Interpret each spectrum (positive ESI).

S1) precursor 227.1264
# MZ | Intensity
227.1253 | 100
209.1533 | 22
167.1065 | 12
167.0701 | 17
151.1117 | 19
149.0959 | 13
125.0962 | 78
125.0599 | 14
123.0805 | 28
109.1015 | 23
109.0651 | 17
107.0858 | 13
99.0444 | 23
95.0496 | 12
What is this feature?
Neutral losses: C2H4O2 to 167.1065. Low-mass fragments fit 151.1117 C10H15O+, 125.0599 C7H9O2+, 109.1015 C8H13+, 109.0651 C7H9O+, 107.0858 C8H11+, 99.0444 C5H7O2+, 95.0496 C6H7O+. No formula scored well. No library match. Eluted at 98 s.

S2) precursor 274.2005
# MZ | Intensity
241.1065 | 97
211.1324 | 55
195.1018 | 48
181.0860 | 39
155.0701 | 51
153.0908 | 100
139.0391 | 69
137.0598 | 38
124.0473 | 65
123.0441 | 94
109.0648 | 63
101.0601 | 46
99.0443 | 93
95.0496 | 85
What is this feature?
Ion formula probably C14H28NO4+. A better scan would help confirm this. Eluted at 102 s.

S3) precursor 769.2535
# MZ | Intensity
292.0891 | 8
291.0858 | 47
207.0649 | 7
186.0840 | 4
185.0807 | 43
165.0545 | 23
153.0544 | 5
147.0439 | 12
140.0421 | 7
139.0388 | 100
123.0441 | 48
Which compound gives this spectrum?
Ion formula probably C35H45O19+. Eluted at 107 s.
Peak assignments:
- 291.0858 C15H15O6+
- 207.0649 C11H11O4+
- 185.0807 C9H13O4+
- 165.0545 C9H9O3+
- 153.0544 C8H9O3+
- 147.0439 C9H7O2+
- 139.0388 C7H7O3+
- 123.0441 C7H7O2+

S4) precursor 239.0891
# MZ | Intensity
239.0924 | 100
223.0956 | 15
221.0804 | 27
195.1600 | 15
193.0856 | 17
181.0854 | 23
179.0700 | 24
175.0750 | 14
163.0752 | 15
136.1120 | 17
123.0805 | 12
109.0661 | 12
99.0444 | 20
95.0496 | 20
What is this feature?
Ion formula probably C12H15O5+. Eluted at 86 s.
Peak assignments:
- 239.0924 C12H15O5+ (precursor)
- 221.0804 C12H13O4+ loss of H2O
- 193.0856 C11H13O3+ loss of CH2O2
- 181.0854 C10H13O3+ loss of C2H2O2
- 179.0700 C10H11O3+ loss of C2H4O2
- 175.0750 C11H11O2+ loss of CH2O2 + H2O
- 163.0752 C10H11O2+ loss of C2H4O3
- 99.0444 C5H7O2+ loss of C7H8O3
- 95.0496 C6H7O+ loss of C6H8O4

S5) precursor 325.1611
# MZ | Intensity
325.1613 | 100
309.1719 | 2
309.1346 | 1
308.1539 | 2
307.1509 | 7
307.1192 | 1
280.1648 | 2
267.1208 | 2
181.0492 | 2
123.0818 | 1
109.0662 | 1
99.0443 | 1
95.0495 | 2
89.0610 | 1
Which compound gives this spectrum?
C15H26NaO6+; most likely C15H26O6 as [M+Na]+. No structure assigned. Eluted at 106 s.

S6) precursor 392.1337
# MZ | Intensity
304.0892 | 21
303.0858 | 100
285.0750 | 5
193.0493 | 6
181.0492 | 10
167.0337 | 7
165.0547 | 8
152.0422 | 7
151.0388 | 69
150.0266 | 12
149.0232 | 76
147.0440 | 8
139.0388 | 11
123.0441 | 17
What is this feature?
C19H22NO8+; most likely C19H18O8 as [M+NH4]+. No structure assigned. Eluted at 92 s.
Peak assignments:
- 303.0858 C16H15O6+ loss of C3H7NO2
- 285.0750 C16H13O5+ loss of C3H9NO3
- 193.0493 C10H9O4+ loss of C9H13NO4
- 181.0492 C9H9O4+
- 167.0337 C8H7O4+
- 165.0547 C9H9O3+
- 151.0388 C8H7O3+
- 149.0232 C8H5O3+
- 147.0440 C9H7O2+
- 139.0388 C7H7O3+
- 123.0441 C7H7O2+

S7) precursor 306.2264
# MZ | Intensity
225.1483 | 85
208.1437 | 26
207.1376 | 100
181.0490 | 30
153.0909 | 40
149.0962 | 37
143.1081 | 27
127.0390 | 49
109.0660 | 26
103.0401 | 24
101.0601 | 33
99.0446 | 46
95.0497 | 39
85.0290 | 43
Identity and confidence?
Ion formula probably C15H32NO5+. The call may need more than this one scan. Eluted at 87 s.
Peak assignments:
- 225.1483 C13H21O3+ loss of C2H11NO2
- 207.1376 C13H19O2+ loss of C2H13NO3
- 127.0390 C6H7O3+ loss of C9H25NO2
- 101.0601 C5H9O2+
- 99.0446 C5H7O2+
- 95.0497 C6H7O+
- 85.0290 C4H5O2+

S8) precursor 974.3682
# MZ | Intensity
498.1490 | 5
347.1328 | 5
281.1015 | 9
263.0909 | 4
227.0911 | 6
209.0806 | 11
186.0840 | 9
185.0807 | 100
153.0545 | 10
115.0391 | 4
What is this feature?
Ion formula probably C40H64NO26+. Eluted at 106 s.
Peak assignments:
- 498.1490 C36H20NO2+
- 347.1328 C15H23O9+
- 281.1015 C14H17O6+
- 263.0909 C14H15O5+
- 227.0911 C11H15O5+
- 209.0806 C11H13O4+
- 185.0807 C9H13O4+
- 153.0545 C8H9O3+
- 115.0391 C5H7O3+

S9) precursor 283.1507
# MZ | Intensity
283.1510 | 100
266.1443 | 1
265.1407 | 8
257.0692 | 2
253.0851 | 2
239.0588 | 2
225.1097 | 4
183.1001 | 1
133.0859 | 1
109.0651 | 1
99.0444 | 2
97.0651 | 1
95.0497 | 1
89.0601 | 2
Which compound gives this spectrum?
Ion formula probably C13H24NaO5+. A better scan would help confirm this. Eluted at 90 s.
Peak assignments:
- 283.1510 C13H24NaO5+ (precursor)
- 265.1407 C13H22NaO4+ loss of H2O
- 225.1097 C10H18NaO4+ loss of C3H6O
- 183.1001 C8H16NaO3+ loss of C5H8O2
- 109.0651 C7H9O+ loss of C6H15NaO4
- 99.0444 C5H7O2+ loss of C8H17NaO3
- 97.0651 C6H9O+ loss of C7H15NaO4
- 95.0497 C6H7O+ loss of C7H17NaO4
- 89.0601 C4H9O2+ loss of C9H15NaO3

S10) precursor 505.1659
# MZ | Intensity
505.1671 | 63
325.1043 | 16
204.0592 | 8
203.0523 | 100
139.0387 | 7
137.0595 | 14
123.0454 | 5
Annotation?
[M+Na]+ of C23H30O11; a weak lead is Hovetrichoside A, COc1cc(C(CO)C(OC2OC(CO)C(O)C(O)C2O)c2ccc(O)c(OC)c2)ccc1O or something close to it. Class: Stilbenes. Eluted at 93 s.
Ranked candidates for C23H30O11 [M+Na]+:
- Hovetrichoside A, COc1cc(C(CO)C(OC2OC(CO)C(O)C(O)C2O)c2ccc(O)c(OC)c2)ccc1O: 0.62
- something else: 0.38
Peak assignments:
- 505.1671 C23H30NaO11+ (precursor)
- 325.1043 C17H18NaO5+ loss of C6H12O6
- 203.0523 C6H12NaO6+
- 139.0387 C7H7O3+
- 137.0595 C8H9O2+

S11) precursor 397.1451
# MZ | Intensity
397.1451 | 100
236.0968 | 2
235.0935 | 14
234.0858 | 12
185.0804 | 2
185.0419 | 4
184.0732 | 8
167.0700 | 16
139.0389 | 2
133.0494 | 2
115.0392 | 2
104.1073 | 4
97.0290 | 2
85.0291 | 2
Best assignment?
Neutral losses: C6H10O5 to 235.0935. Low-mass fragments fit 139.0389 C7H7O3+, 115.0392 C5H7O3+, 104.1073 C5H14NO+, 97.0290 C5H5O2+, 85.0291 C4H5O2+. Often a marker: 104.1073 (choline); isomers are possible. No formula scored well. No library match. Eluted at 106 s.

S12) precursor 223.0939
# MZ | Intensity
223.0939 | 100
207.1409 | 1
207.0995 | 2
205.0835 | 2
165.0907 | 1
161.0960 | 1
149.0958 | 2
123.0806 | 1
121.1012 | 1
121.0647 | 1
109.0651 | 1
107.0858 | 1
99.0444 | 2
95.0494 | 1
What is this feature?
C10H16NaO4+; most likely C10H16O4 as [M+Na]+. No structure assigned. Eluted at 96 s.
Peak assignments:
- 223.0939 C10H16NaO4+ (precursor)
- 205.0835 C10H14NaO3+ loss of H2O
- 165.0907 C10H13O2+ loss of H3NaO2
- 121.0647 C8H9O+ loss of C2H7NaO3
- 109.0651 C7H9O+ loss of C3H7NaO3
- 107.0858 C8H11+ loss of C2H5NaO4
- 99.0444 C5H7O2+ loss of C5H9NaO2
- 95.0494 C6H7O+ loss of C4H9NaO3

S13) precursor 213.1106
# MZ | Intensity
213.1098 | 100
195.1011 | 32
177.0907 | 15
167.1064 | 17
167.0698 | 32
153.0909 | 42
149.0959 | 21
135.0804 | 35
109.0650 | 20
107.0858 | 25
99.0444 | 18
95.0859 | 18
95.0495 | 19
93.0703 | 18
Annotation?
Neutral losses: H2O to 195.1011, 2 H2O to 177.0907, CH2O2 to 167.1064, C2H6O to 167.0698. Low-mass fragments fit 109.0650 C7H9O+, 107.0858 C8H11+, 99.0444 C5H7O2+, 95.0859 C7H11+, 95.0495 C6H7O+, 93.0703 C7H9+. No formula scored well. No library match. Eluted at 94 s.

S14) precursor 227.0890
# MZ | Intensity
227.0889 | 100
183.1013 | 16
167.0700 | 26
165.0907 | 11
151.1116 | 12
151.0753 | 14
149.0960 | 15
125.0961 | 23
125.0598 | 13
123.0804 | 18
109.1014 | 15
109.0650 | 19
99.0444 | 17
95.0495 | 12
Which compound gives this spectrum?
C9H16NaO5+; most likely C9H16O5 as [M+Na]+. No structure assigned. Another ion of the same compound would help confirm this. Eluted at 92 s.
Peak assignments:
- 227.0889 C9H16NaO5+ (precursor)
- 167.0700 C9H11O3+ loss of H5NaO2
- 151.0753 C9H11O2+ loss of H5NaO3
- 125.0598 C7H9O2+ loss of C2H7NaO3
- 109.1014 C8H13+ loss of CH3NaO5
- 109.0650 C7H9O+ loss of C2H7NaO4
- 99.0444 C5H7O2+ loss of C4H9NaO3
- 95.0495 C6H7O+ loss of C3H9NaO4

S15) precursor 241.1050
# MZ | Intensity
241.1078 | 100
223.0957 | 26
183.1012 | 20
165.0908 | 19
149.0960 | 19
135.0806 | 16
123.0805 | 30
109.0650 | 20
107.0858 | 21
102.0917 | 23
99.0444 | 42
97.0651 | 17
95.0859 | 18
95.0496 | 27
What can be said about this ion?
Ion formula probably C12H17O5+. Eluted at 92 s.
Peak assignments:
- 241.1078 C12H17O5+ (precursor)
- 223.0957 C12H15O4+ loss of H2O
- 183.1012 C10H15O3+ loss of C2H2O2
- 165.0908 C10H13O2+ loss of C2H4O3
- 109.0650 C7H9O+ loss of C5H8O4
- 107.0858 C8H11+ loss of C4H6O5
- 99.0444 C5H7O2+ loss of C7H10O3
- 97.0651 C6H9O+ loss of C6H8O4
- 95.0859 C7H11+ loss of C5H6O5
- 95.0496 C6H7O+ loss of C6H10O4

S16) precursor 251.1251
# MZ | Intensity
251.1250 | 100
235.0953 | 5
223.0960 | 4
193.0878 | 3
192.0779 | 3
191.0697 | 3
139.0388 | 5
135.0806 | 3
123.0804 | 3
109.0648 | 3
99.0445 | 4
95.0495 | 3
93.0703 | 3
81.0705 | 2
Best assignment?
C12H20NaO4+; most likely C12H20O4 as [M+Na]+. No structure assigned. Eluted at 100 s.

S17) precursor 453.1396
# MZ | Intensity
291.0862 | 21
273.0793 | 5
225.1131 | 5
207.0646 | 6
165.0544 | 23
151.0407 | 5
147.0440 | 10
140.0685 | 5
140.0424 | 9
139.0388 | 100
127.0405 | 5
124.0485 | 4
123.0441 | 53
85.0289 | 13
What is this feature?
[M+H]+ of C21H24O11; a weak lead is Catechin 7-O-glucopyranoside, OCC1OC(Oc2cc(O)c3c(c2)OC(c2ccc(O)c(O)c2)C(O)C3)C(O)C(O)C1O or something close to it. Class: Flavonoids. Eluted at 86 s.
Ranked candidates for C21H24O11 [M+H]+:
- Catechin 7-O-glucopyranoside, OCC1OC(Oc2cc(O)c3c(c2)OC(c2ccc(O)c(O)c2)C(O)C3)C(O)C(O)C1O: 0.50
- Catechin-5-O-glucoside, OCC1OC(Oc2cc(O)cc3c2CC(O)C(c2ccc(O)c(O)c2)O3)C(O)C(O)C1O: 0.17
- Catechin 4'-O-glucopyranoside, OCC1OC(Oc2ccc(C3Oc4cc(O)cc(O)c4CC3O)cc2O)C(O)C(O)C1O: 0.07
- Catechin 3'-glucoside, OCC1OC(Oc2cc(C3Oc4cc(O)cc(O)c4CC3O)ccc2O)C(O)C(O)C1O: 0.05
- something else: 0.21
Peak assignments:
- 291.0862 C15H15O6+ loss of C6H10O5
- 225.1131 C12H17O4+
- 207.0646 C11H11O4+
- 165.0544 C9H9O3+
- 147.0440 C9H7O2+
- 139.0388 C7H7O3+
- 123.0441 C7H7O2+
- 85.0289 C4H5O2+

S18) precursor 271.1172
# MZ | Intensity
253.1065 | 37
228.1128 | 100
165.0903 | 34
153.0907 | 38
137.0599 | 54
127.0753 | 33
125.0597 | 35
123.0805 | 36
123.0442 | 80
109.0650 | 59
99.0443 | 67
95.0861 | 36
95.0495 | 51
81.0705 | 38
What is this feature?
Neutral losses: H2O to 253.1065, C6H10O4 to 125.0597, C6H10O5 to 109.0650, C6H8O6 to 95.0861. Low-mass fragments fit 127.0753 C7H11O2+, 125.0597 C7H9O2+, 123.0442 C7H7O2+, 109.0650 C7H9O+, 99.0443 C5H7O2+, 95.0861 C7H11+, 95.0495 C6H7O+, 81.0705 C6H9+. No formula scored well. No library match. Eluted at 89 s.

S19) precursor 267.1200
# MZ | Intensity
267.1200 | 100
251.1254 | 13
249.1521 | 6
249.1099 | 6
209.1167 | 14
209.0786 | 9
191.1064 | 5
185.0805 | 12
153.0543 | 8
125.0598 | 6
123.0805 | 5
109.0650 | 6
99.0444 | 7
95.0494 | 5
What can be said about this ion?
Ion formula probably C12H20NaO5+. Eluted at 105 s.
Peak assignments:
- 267.1200 C12H20NaO5+ (precursor)
- 249.1099 C12H18NaO4+ loss of H2O
- 209.1167 C12H17O3+ loss of H3NaO2
- 209.0786 C9H14NaO4+ loss of C3H6O
- 191.1064 C12H15O2+ loss of H5NaO3
- 185.0805 C9H13O4+ loss of C3H7NaO
- 153.0543 C8H9O3+ loss of C4H11NaO2
- 125.0598 C7H9O2+ loss of C5H11NaO3
- 109.0650 C7H9O+ loss of C5H11NaO4
- 99.0444 C5H7O2+ loss of C7H13NaO3
- 95.0494 C6H7O+ loss of C6H13NaO4

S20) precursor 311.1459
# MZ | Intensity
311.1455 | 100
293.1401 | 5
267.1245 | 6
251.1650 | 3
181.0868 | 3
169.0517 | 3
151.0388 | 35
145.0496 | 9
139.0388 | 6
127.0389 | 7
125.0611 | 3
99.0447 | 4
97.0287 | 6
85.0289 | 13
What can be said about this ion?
C14H24NaO6+; most likely C14H24O6 as [M+Na]+. No structure assigned. A better scan would help confirm this. Eluted at 94 s.
Peak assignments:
- 311.1455 C14H24NaO6+ (precursor)
- 181.0868 C10H13O3+ loss of C4H11NaO3
- 151.0388 C8H7O3+ loss of C6H17NaO3
- 145.0496 C6H9O4+ loss of C8H15NaO2
- 139.0388 C7H7O3+ loss of C7H17NaO3
- 127.0389 C6H7O3+ loss of C8H17NaO3
- 99.0447 C5H7O2+
- 97.0287 C5H5O2+
- 85.0289 C4H5O2+

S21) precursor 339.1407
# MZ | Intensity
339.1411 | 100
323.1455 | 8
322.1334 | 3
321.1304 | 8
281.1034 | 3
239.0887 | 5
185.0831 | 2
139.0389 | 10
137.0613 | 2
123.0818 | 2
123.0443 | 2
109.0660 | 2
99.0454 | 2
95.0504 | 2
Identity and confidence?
Ion formula probably C15H24NaO7+. A better scan would help confirm this. Eluted at 103 s.

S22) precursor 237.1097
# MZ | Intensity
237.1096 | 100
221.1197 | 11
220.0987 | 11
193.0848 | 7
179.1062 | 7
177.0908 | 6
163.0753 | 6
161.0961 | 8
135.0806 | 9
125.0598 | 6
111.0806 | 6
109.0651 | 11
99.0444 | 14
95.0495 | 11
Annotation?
C11H18NaO4+; most likely C11H18O4 as [M+Na]+. No structure assigned. A better scan would help confirm this. Eluted at 95 s.
Peak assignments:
- 237.1096 C11H18NaO4+ (precursor)
- 179.1062 C11H15O2+ loss of H3NaO2
- 177.0908 C11H13O2+ loss of H5NaO2
- 163.0753 C10H11O2+ loss of CH7NaO2
- 161.0961 C11H13O+ loss of H5NaO3
- 125.0598 C7H9O2+ loss of C4H9NaO2
- 111.0806 C7H11O+ loss of C4H7NaO3
- 109.0651 C7H9O+ loss of C4H9NaO3
- 99.0444 C5H7O2+ loss of C6H11NaO2
- 95.0495 C6H7O+ loss of C5H11NaO3

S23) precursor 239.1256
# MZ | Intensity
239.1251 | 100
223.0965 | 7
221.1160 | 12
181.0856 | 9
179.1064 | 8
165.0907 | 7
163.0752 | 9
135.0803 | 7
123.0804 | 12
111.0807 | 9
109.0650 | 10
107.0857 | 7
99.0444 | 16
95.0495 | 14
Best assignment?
Ion formula probably C11H20NaO4+. A better scan would help confirm this. Eluted at 107 s.
Peak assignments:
- 239.1251 C11H20NaO4+ (precursor)
- 179.1064 C11H15O2+ loss of H5NaO2
- 165.0907 C10H13O2+ loss of CH7NaO2
- 111.0807 C7H11O+ loss of C4H9NaO3
- 109.0650 C7H9O+ loss of C4H11NaO3
- 107.0857 C8H11+ loss of C3H9NaO4
- 99.0444 C5H7O2+ loss of C6H13NaO2
- 95.0495 C6H7O+ loss of C5H13NaO3

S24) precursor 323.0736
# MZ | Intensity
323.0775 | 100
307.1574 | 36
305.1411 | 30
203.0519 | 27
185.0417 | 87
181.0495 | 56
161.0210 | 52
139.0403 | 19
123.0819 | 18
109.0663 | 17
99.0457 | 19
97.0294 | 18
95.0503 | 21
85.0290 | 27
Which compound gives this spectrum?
[M+Na]+ of C13H16O8; a weak lead is Benzoic acid + 1O, O-Hex, O=C(O)c1ccc(OC2OC(CO)C(O)C(O)C2O)cc1 or something close to it. Class: Organooxygen compounds. Eluted at 91 s.
Peak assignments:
- 203.0519 C6H12NaO6+ loss of C7H4O2
- 185.0417 C6H10NaO5+ loss of C7H6O3
- 181.0495 C9H9O4+ loss of C4H7NaO4
- 161.0210 C7H6NaO3+ loss of C6H10O5
- 85.0290 C4H5O2+

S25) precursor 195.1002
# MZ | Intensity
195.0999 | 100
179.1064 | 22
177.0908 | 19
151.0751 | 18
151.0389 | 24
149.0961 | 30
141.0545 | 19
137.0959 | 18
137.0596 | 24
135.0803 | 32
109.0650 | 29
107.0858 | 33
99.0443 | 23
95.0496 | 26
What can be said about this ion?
Neutral losses: H2O to 177.0908. Low-mass fragments fit 141.0545 C7H9O3+, 137.0959 C9H13O+, 109.0650 C7H9O+, 107.0858 C8H11+, 99.0443 C5H7O2+, 95.0496 C6H7O+. No formula scored well. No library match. Eluted at 92 s.

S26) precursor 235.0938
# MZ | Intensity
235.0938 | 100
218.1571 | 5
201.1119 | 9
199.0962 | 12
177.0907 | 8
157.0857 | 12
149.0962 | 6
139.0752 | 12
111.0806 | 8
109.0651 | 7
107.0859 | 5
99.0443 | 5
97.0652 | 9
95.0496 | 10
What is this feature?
Composition C11H16NaO4+; not identified further. A better scan would help confirm this. Eluted at 102 s.
Peak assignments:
- 235.0938 C11H16NaO4+ (precursor)
- 199.0962 C10H15O4+ loss of CHNa
- 177.0907 C11H13O2+ loss of H3NaO2
- 157.0857 C8H13O3+ loss of C3H3NaO
- 139.0752 C8H11O2+ loss of C3H5NaO2
- 111.0806 C7H11O+ loss of C4H5NaO3
- 109.0651 C7H9O+ loss of C4H7NaO3
- 107.0859 C8H11+ loss of C3H5NaO4
- 99.0443 C5H7O2+ loss of C6H9NaO2
- 97.0652 C6H9O+ loss of C5H7NaO3
- 95.0496 C6H7O+ loss of C5H9NaO3

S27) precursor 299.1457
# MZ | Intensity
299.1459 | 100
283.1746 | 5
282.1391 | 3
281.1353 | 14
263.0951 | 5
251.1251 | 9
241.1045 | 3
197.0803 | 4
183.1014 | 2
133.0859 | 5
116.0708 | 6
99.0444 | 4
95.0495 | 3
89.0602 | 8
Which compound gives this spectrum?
Neutral losses: H2O to 281.1353. Low-mass fragments fit 116.0708 C5H10NO2+, 99.0444 C5H7O2+, 95.0495 C6H7O+, 89.0602 C4H9O2+. Often a marker: 89.0602 (polyethylene glycol unit); isomers are possible. No formula scored well. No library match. Eluted at 97 s.

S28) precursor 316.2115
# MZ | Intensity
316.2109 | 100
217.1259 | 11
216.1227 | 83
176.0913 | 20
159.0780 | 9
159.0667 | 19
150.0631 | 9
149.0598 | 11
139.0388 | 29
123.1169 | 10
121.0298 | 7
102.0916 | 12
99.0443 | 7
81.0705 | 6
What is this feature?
Ion formula probably C16H30NO5+. Eluted at 90 s.
Ranked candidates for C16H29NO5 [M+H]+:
- COC(=O)CCC(=O)OCCN1C(C)(C)CC(O)CC1(C)C: 0.42
- something else: 0.58
Peak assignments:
- 316.2109 C16H30NO5+ (precursor)
- 216.1227 C10H18NO4+ loss of C6H12O
- 176.0913 C7H14NO4+ loss of C9H16O
- 149.0598 C9H9O2+ loss of C7H21NO3
- 139.0388 C7H7O3+ loss of C9H23NO2
- 123.1169 C9H15+ loss of C7H15NO5
- 102.0916 C5H12NO+
- 99.0443 C5H7O2+
- 81.0705 C6H9+

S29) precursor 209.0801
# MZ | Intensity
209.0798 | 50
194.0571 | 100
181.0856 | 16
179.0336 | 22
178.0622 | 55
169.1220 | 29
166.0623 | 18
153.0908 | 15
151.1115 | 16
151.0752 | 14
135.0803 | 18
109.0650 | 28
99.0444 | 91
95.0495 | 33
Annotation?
C11H13O4+; most likely C11H12O4 as [M+H]+. No structure assigned. Eluted at 104 s.
Ranked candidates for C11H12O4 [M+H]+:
- 4,6,7-trimethoxy-1-benzofuran, COc1cc(OC)c2ccoc2c1OC: 0.21
- 4,5,7-trimethoxy-2-benzofuran, COc1cc(OC)c2cocc2c1OC: 0.04
- 4,5,6-trimethoxy-1-benzofuran, COc1cc2occc2c(OC)c1OC: 0.04
- something else: 0.71
Peak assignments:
- 209.0798 C11H13O4+ (precursor)
- 194.0571 C10H10O4+•
- 181.0856 C10H13O3+ loss of CO
- 179.0336 C9H7O4+ loss of C2H6
- 178.0622 C10H10O3+•
- 166.0623 C9H10O3+•
- 151.0752 C9H11O2+ loss of C2H2O2
- 109.0650 C7H9O+ loss of C4H4O3
- 99.0444 C5H7O2+ loss of C6H6O2
- 95.0495 C6H7O+ loss of C5H6O3

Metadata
Listed for the study as a whole: Homo sapiens, environmental samples
MS platform: Orbitrap (Q-Exactive)
Preparation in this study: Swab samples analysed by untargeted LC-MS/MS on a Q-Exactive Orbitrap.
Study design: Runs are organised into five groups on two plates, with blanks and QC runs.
This injection: material: swab
Repository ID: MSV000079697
